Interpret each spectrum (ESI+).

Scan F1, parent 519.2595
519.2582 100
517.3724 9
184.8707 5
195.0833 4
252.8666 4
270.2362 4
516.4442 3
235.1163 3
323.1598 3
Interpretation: Ion formula probably C27H34F3N4O3+. A better scan would help confirm this. tR 441 s.

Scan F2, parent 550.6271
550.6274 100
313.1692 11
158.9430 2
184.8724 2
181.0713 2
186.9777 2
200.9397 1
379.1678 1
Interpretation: Likely inorganic or metal-containing ion. A better scan would help confirm this. tR 446 s.

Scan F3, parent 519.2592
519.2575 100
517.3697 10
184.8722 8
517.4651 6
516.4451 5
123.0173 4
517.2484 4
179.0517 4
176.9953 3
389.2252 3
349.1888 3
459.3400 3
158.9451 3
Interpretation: Ion formula probably C27H34F3N4O3+. A better scan would help confirm this. tR 448 s.

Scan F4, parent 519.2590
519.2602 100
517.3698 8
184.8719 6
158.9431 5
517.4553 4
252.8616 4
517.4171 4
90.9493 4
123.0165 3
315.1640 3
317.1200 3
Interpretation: Ion formula probably C27H34F3N4O3+. A better scan would help confirm this. tR 449 s.

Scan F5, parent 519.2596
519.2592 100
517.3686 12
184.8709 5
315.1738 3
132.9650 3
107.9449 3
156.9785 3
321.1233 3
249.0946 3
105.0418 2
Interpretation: Ion formula probably C27H34F3N4O3+. A better scan would help confirm this. tR 451 s.

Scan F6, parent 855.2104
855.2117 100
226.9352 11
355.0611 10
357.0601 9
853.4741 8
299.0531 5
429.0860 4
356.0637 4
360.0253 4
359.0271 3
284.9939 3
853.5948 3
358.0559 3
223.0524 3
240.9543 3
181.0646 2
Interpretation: Ion formula probably C42H40NaO18+. A better scan would help confirm this. tR 458 s.
Annotated peaks: 181.0646: C13H9O+ | 284.9939: C3H9O15+ | 299.0531: C14H12NaO6+ | 357.0601: C18H13O8+ | 855.2117: C42H40NaO18+ precursor

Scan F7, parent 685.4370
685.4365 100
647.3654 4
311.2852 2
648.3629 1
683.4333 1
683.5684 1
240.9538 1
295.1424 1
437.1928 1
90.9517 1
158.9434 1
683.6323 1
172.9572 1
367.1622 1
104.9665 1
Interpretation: The ion is C42H63NaO4P+. Another ion of the same compound would help confirm this. tR 462 s.

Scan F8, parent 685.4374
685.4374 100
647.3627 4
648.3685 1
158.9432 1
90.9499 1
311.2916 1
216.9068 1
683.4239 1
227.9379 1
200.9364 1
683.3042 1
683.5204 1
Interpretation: Ion formula probably C42H63NaO4P+. Another ion of the same compound would help confirm this. tR 463 s.

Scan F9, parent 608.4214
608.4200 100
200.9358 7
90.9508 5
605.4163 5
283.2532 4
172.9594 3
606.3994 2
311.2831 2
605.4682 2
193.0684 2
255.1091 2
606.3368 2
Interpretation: Ion formula probably C31H64NO6P2+. A better scan would help confirm this. tR 472 s.

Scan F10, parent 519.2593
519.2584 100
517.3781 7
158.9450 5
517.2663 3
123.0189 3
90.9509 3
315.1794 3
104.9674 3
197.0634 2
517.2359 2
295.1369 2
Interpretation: Ion formula probably C27H34F3N4O3+. A better scan would help confirm this. tR 485 s.

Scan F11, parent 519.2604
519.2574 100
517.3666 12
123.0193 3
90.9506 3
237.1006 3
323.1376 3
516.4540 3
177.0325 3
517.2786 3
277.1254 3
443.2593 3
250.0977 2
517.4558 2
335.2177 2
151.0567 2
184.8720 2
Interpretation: Ion formula probably C27H34F3N4O3+. A better scan would help confirm this. tR 493 s.

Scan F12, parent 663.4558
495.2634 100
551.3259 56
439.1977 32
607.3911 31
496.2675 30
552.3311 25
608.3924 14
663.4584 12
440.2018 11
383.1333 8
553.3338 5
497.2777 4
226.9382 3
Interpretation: The ion is C42H64O4P+. tR 505 s.

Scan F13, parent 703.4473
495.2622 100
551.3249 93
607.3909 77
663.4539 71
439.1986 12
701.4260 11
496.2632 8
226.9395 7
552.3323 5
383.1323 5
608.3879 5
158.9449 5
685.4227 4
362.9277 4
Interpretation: Ion formula probably C42H65NaO5P+. tR 505 s.
Annotated peaks: 158.9449: C2HNaO5P+ | 495.2622: C28H41NaO4P+ | 551.3249: C32H49NaO4P+ | 607.3909: C38H56O4P+ loss of C4H9NaO | 663.4539: C42H64O4P+ loss of HNaO

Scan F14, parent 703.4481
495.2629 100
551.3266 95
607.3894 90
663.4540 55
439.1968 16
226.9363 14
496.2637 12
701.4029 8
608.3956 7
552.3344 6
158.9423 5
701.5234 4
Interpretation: Ion formula probably C42H65NaO5P+. tR 507 s.
Annotated peaks: 495.2629: C28H41NaO4P+ | 663.4540: C42H64O4P+ loss of HNaO

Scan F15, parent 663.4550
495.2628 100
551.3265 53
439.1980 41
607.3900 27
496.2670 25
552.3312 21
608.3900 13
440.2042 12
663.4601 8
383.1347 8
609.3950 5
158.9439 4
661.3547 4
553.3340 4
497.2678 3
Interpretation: The ion is C42H64O4P+. A better scan would help confirm this. tR 508 s.

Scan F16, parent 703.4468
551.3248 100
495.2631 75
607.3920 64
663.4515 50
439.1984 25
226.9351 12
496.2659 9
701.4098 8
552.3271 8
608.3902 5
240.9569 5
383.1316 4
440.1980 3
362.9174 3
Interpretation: Ion formula probably C42H65NaO5P+. tR 508 s.
Annotated peaks: 495.2631: C28H41NaO4P+ | 551.3248: C32H49NaO4P+ | 607.3920: C38H56O4P+ loss of C4H9NaO

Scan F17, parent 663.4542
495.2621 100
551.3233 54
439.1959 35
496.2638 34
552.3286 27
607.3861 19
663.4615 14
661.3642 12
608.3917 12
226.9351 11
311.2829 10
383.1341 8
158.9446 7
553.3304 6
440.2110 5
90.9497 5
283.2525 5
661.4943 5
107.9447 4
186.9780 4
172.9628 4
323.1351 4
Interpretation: The ion is C42H64O4P+. A better scan would help confirm this. tR 510 s.

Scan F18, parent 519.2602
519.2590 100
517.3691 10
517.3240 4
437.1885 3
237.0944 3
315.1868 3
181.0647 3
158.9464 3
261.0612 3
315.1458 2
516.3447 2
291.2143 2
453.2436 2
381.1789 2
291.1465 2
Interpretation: Ion formula probably C27H34F3N4O3+. A better scan would help confirm this. tR 513 s.

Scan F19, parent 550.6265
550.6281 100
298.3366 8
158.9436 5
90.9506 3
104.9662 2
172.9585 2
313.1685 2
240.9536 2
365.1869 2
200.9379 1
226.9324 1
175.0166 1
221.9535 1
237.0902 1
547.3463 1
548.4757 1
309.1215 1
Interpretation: Likely inorganic or metal-containing ion. A better scan would help confirm this. tR 516 s.

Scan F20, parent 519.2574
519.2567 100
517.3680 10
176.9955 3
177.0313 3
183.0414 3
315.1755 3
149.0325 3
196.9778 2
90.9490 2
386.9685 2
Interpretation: Ion formula probably C27H34F3N4O3+. A better scan would help confirm this. tR 519 s.

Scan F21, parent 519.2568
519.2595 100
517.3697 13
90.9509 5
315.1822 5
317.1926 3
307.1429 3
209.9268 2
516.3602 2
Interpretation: The ion is C27H34F3N4O3+. A better scan would help confirm this. tR 524 s.

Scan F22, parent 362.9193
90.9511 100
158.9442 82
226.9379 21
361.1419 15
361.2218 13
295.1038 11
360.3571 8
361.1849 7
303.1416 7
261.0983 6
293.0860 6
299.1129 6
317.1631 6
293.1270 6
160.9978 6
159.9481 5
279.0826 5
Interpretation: Likely inorganic or metal-containing ion. tR 527 s.

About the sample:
Mass spectrometer: impact HD
Run type: pooled QC
Study: Human Skin Microbiome Isolates
Tags: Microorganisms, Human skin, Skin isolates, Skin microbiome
